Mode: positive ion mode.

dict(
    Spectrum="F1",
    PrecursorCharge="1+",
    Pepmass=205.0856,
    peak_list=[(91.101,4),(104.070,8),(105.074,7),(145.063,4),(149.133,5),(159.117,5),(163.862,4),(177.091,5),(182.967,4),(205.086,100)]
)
Tentative composition C12H13O3+. A better scan would help confirm this. Eluted at 10.4 min.

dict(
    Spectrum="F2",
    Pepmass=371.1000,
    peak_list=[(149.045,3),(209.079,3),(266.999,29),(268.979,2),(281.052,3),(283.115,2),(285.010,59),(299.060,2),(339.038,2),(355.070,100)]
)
Likely siloxane background ion. A better scan would help confirm this. Confidence 0.93. Eluted at 10.3 min.

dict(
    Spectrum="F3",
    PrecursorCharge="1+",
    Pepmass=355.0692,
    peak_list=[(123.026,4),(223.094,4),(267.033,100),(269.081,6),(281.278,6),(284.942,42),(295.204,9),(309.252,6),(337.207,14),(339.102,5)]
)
Likely siloxane background ion. A better scan would help confirm this. Confidence 0.93. Eluted at 10.3 min.

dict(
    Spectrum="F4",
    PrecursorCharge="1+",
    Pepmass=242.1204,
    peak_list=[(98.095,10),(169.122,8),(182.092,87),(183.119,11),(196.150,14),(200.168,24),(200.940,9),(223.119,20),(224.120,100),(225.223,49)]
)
Tentative composition C12H20NO2S+. A better scan would help confirm this. Some main peaks are unassigned, so the spectrum may be mixed. Eluted at 10.4 min.

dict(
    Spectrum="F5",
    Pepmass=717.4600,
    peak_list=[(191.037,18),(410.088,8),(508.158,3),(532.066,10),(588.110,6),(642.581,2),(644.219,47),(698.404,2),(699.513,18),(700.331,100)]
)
Tentative composition C42H61N4O6+. A better scan would help confirm this. Some main peaks are unassigned, so the spectrum may be mixed. Eluted at 10.5 min.

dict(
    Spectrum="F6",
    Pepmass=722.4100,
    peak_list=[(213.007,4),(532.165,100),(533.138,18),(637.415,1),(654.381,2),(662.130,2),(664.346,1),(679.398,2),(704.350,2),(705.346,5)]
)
Tentative composition C42H57N3NaO6+. A better scan would help confirm this. Some main peaks are unassigned, so the spectrum may be mixed. Eluted at 10.5 min.

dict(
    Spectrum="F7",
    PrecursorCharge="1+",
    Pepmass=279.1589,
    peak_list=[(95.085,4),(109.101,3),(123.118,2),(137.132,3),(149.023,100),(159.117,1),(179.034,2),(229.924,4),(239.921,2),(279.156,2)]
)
Ion C16H23O4+, likely [M+H]+ of C16H22O4; structure open. Confidence 0.91. Eluted at 10.6 min.
Ranked candidates for C16H22O4 [M+H]+: Dibutyl phthalate, CCCCOC(=O)c1ccccc1C(=O)OCCCC 0.30 | Diisobutyl phthalate, CC(C)COC(=O)c1ccccc1C(=O)OCC(C)C 0.08 | MEHP, CCCCC(CC)COC(=O)c1ccccc1C(=O)O 0.05 | Octyl hydrogen phthalate, CCCCCCCCOC(=O)c1ccccc1C(=O)O 0.05 | something else 0.52
Peak formulas, by exact mass: 95.085: C7H11+ | 149.023: C8H5O3+

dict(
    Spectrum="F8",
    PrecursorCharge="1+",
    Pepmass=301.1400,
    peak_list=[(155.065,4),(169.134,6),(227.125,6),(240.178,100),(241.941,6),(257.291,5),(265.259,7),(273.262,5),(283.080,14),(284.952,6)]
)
The ion is C16H22NaO4+. This ion alone may not settle the call. Some main peaks are unassigned, so the spectrum may be mixed. Eluted at 10.3 min.

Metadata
Source: Homo sapiens
MS platform: LTQ Velos ETD
Material: blood plasma
Clinical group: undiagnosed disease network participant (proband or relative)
Method: LC-MS/MS lipidomics, positive mode
Project: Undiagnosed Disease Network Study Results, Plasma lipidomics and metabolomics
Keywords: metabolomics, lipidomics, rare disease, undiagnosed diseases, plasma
